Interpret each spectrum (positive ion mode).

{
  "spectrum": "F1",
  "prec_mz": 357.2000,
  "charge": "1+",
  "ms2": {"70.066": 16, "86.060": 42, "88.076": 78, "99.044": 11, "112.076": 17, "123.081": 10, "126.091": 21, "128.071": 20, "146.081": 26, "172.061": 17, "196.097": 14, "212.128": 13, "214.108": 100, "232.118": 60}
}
By mass alone: 146.081 C6H12NO3+, 112.076 C6H10NO+, 99.044 C5H7O2+, 88.076 C4H10NO+, 86.060 C4H8NO+, 70.066 C4H8N+. Possible markers: 70.066 (proline immonium). Ranked ion formulas (unconfirmed): C17H29N2O6+, score 0.43. Observed at 2.1 min.

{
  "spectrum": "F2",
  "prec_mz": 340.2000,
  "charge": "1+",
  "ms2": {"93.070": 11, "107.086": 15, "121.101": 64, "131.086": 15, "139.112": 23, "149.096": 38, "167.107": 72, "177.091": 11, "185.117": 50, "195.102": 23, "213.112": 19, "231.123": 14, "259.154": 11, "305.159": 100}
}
By mass alone: 131.086 C10H11+, 107.086 C8H11+, 93.070 C7H9+. Observed at 2.2 min.

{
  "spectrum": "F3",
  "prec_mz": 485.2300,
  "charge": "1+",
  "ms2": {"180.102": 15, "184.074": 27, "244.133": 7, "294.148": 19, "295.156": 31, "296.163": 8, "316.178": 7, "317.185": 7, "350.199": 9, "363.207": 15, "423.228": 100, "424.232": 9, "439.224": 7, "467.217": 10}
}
Ranked ion formulas (unconfirmed): C26H33N2O7+, score 0.45. Observed at 2.2 min.

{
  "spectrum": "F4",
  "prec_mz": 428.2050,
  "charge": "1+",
  "ms2": {"70.065": [7, "C4H8N+"], "86.097": [16, "C5H12N+"], "98.976": 8, "104.107": [89, "C5H14NO+"], "158.997": 8, "167.070": [9, "C9H11O3+"], "184.073": [100, "C5H15NO4P+"], "231.054": 19, "233.117": [7, "C14H17O3+ loss of C3H18NO6P"], "249.065": 7, "249.112": [15, "C14H17O4+ loss of C3H18NO5P"], "320.101": 19, "387.133": 9, "428.207": [20, "C17H35NO9P+ precursor"]}
}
Likely the lipid LPC 9:1;O2 (C17H34NO9P, [M+H]+). Confidence 0.84. Observed at 2.3 min.

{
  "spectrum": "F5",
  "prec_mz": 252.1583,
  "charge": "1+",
  "ms2": {"59.051": 8, "81.071": 4, "99.045": 8, "105.071": 5, "107.086": [4, "C8H11+ loss of C6H11NO3"], "109.065": [5, "C7H9O+ loss of C7H13NO2"], "125.096": 4, "162.091": [7, "C10H12NO+ loss of C4H10O2"], "164.107": [4, "C10H14NO+ loss of C4H8O2"], "175.112": [5, "C12H15O+ loss of C2H7NO2"], "206.154": [4, "C13H20NO+ loss of CH2O2"], "234.149": [78, "C14H20NO2+ loss of H2O"], "235.153": 4, "252.159": [100, "C14H22NO3+ precursor"]}
}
Ion formula probably C14H22NO3+. Another ion of the same compound would help confirm this. Confidence 0.85. Observed at 2.4 min.

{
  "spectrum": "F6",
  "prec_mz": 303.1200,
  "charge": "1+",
  "ms2": {"72.081": 8, "99.044": [4, "C5H7O2+"], "111.044": [5, "C6H7O2+ loss of C9H13NaO3"], "125.060": [5, "C7H9O2+ loss of C8H11NaO3"], "137.060": [100, "C8H9O2+ loss of C7H11NaO3"], "143.118": 11, "149.060": [4, "C9H9O2+ loss of C6H11NaO3"], "151.076": [9, "C9H11O2+ loss of C6H9NaO3"], "183.081": [6, "C13H11O+ loss of C2H9NaO4"], "211.076": [7, "C14H11O2+ loss of CH9NaO3"], "211.097": [6, "C11H15O4+ loss of C4H5NaO"], "243.101": [6, "C15H15O3+ loss of H5NaO2"], "267.123": [7, "C14H19O5+ loss of CHNa"], "271.096": 10}
}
Ion formula probably C15H20NaO5+. Another ion of the same compound would help confirm this. Confidence 0.72. Observed at 1.8 min.

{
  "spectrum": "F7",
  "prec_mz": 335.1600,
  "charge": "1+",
  "ms2": {"70.066": [16, "C4H8N+"], "95.049": [20, "C6H7O+"], "95.086": [23, "C7H11+"], "99.044": [15, "C5H7O2+"], "109.065": [16, "C7H9O+"], "111.080": [15, "C7H11O+"], "123.080": 18, "149.096": [14, "C10H13O+ loss of C7H10N2O4"], "161.096": [19, "C11H13O+ loss of C6H10N2O4"], "236.107": [28, "C16H14NO+ loss of CH9NO4"], "281.137": [19, "C15H21O5+ loss of C2H2N2"], "282.112": [16, "C17H16NO3+ loss of 2 H2O + NH3"], "317.155": 15, "335.159": [100, "C17H23N2O5+ precursor"]}
}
Ion formula probably C17H23N2O5+. This scan alone may not settle the call. Confidence 0.81. Observed at 2.0 min.

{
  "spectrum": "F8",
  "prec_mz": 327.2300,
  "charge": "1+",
  "ms2": {"123.044": [5, "C7H7O2+"], "147.044": [4, "C9H7O2+ loss of C8H24N2O2"], "175.039": [21, "C10H7O3+ loss of C7H24N2O"], "177.055": [5, "C10H9O3+ loss of C7H22N2O"], "189.055": 4, "191.155": [8, "C12H19N2+ loss of C5H12O4"], "205.050": 4, "219.150": 4, "234.149": [4, "C14H20NO2+ loss of C3H11NO2"], "237.160": [30, "C13H21N2O2+ loss of C4H10O2"], "291.206": [29, "C17H27N2O2+ loss of 2 H2O"], "309.217": [60, "C17H29N2O3+ loss of H2O"], "310.221": 4, "327.228": [100, "C17H31N2O4+ precursor"]}
}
Ion formula probably C17H31N2O4+. Confidence 0.72. Observed at 2.3 min.

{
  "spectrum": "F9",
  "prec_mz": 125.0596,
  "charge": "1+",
  "ms2": {"55.055": [17, "C4H7+ loss of C3H2O2"], "69.034": [17, "C4H5O+ loss of C3H4O"], "69.070": [30, "C5H9+ loss of C2O2"], "79.055": [57, "C6H7+ loss of CH2O2"], "81.034": [24, "C5H5O+ loss of C2H4O"], "81.070": [19, "C6H9+ loss of CO2"], "83.049": [23, "C5H7O+ loss of C2H2O"], "84.960": 100, "97.065": [30, "C6H9O+ loss of CO"], "102.970": 24, "107.086": 27, "111.044": [21, "C6H7O2+ loss of CH2"], "120.981": 13, "125.060": [37, "C7H9O2+ precursor"]}
}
Ion formula probably C7H9O2+. Confidence 0.51. Observed at 1.8 min.

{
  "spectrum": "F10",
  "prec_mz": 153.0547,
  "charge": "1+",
  "ms2": {"65.039": [15, "C5H5+ loss of C3H4O3"], "79.054": [7, "C6H7+ loss of C2H2O3"], "81.070": [11, "C6H9+ loss of C2O3"], "93.034": [14, "C6H5O+ loss of C2H4O2"], "93.070": 18, "95.049": [21, "C6H7O+ loss of C2H2O2"], "95.086": 10, "96.068": 11, "107.086": 19, "109.101": 9, "111.044": [100, "C6H7O2+ loss of C2H2O"], "111.080": 17, "125.060": [59, "C7H9O2+ loss of CO"], "153.055": [25, "C8H9O3+ precursor"]}
}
Likely formula C8H8O3 ([M+H]+, ion C8H9O3+). Confidence 0.72. Observed at 2.3 min.

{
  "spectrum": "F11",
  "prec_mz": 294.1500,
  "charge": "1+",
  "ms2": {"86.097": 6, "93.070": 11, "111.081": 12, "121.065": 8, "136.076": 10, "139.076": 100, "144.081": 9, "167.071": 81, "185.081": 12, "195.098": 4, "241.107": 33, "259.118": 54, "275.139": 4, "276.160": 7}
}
By mass alone: 144.081 C10H10N+, 136.076 C8H10NO+, 93.070 C7H9+, 86.097 C5H12N+. Observed at 1.8 min.

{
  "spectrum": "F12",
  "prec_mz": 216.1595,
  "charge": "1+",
  "ms2": {"81.070": [18, "C6H9+ loss of C5H13NO3"], "93.070": [13, "C7H9+ loss of C4H13NO3"], "95.049": [16, "C6H7O+ loss of C5H15NO2"], "95.086": [19, "C7H11+ loss of C4H11NO3"], "99.044": [12, "C5H7O2+ loss of C6H15NO"], "111.081": [20, "C7H11O+ loss of C4H11NO2"], "135.081": [14, "C9H11O+ loss of C2H11NO2"], "139.075": [19, "C8H11O2+ loss of C3H11NO"], "163.076": 16, "180.138": [27, "C11H18NO+ loss of 2 H2O"], "181.086": 100, "198.149": [94, "C11H20NO2+ loss of H2O"], "199.097": 25, "216.160": [59, "C11H22NO3+ precursor"]}
}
The ion is C11H22NO3+. Confidence 0.99. Observed at 1.9 min.

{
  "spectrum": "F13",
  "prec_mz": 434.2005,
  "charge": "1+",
  "ms2": {"69.034": [15, "C4H5O+"], "73.029": [24, "C3H5O2+"], "85.029": [100, "C4H5O2+"], "97.029": [37, "C5H5O2+"], "105.070": [11, "C8H9+"], "109.029": [8, "C6H5O2+"], "115.039": [21, "C5H7O3+"], "123.044": [8, "C7H7O2+"], "127.039": [44, "C6H7O3+"], "133.050": [25, "C5H9O4+"], "145.050": [78, "C6H9O4+"], "151.039": [20, "C8H7O3+"], "163.061": [16, "C6H11O5+"], "303.086": [25, "C16H15O6+ loss of C3H17NO4"]}
}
Tentatively OCC1OC(OC2C(O)COC(OCCc3ccccc3)C2O)C(O)C(O)C1O or a related isomer (C19H28O10, [M+NH4]+). Confidence 0.51. Observed at 2.1 min.

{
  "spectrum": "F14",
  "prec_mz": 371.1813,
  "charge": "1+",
  "ms2": {"89.060": [5, "C4H9O2+"], "123.055": [14, "C6H7N2O+"], "124.039": 3, "152.071": [20, "C8H10NO2+"], "205.061": 6, "234.076": 7, "253.082": [18, "C11H13N2O5+ loss of C6H14O2"], "255.098": [60, "C11H15N2O5+ loss of C6H12O2"], "282.097": [25, "C13H16NO6+ loss of C4H11NO"], "284.113": [100, "C13H18NO6+ loss of C4H9NO"], "285.116": 6, "297.144": [6, "C14H21N2O5+ loss of C3H6O2"], "325.139": [41, "C15H21N2O6+ loss of C2H6O"], "354.155": [39, "C17H24NO7+ loss of NH3"]}
}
Ion formula probably C17H27N2O7+. Confidence 0.83. Observed at 1.9 min.

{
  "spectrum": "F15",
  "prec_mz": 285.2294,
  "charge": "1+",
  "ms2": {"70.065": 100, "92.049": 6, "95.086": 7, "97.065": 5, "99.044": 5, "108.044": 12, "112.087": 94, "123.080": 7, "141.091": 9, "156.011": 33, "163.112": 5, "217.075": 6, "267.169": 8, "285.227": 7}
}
By mass alone: 95.086 C7H11+, 92.049 C6H6N+, 70.065 C4H8N+. Possible markers: 70.065 (proline immonium). Observed at 2.4 min.

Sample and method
Sample origin: Homo sapiens
Mass spectrometer: Q Exactive
Preparation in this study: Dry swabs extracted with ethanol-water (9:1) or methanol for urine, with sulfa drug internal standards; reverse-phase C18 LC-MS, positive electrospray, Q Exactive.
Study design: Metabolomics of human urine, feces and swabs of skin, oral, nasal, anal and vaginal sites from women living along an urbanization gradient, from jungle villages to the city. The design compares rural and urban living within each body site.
Extract: ethanol-water (9:1)
Clinical group: healthy
Method: C18 positive ESI, Q Exactive
Material: feces
Project: Amerindians UrbanizationGradient
Accession: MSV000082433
